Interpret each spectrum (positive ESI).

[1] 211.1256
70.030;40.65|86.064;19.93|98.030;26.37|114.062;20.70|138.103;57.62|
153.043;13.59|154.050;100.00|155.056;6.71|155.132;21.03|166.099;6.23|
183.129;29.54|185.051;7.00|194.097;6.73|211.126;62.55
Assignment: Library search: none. Formula: undetermined. Retention time: 2.6 min.

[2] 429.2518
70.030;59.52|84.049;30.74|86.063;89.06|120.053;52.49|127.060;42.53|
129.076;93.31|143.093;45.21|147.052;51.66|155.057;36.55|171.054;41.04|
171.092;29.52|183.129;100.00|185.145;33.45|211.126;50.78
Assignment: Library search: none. Formula: undetermined. Low-mass fragments fit 171.092 C11H11N2+, 143.093 C5H11N4O+. Retention time: 2.7 min.

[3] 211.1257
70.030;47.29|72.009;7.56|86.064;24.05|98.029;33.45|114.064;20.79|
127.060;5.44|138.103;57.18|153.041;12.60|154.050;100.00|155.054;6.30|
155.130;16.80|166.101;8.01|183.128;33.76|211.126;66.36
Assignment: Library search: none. Formula: undetermined. Retention time: 2.7 min.

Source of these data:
Study organism: Skin microbe isolates
Instrument: impact HD
Sample: medium: TSB; setting: human skin isolate; extract: SPE HLB, 100% MeOH elution; material: culture extract of skin isolate
Study: Human Skin Microbiome Isolates
Tags: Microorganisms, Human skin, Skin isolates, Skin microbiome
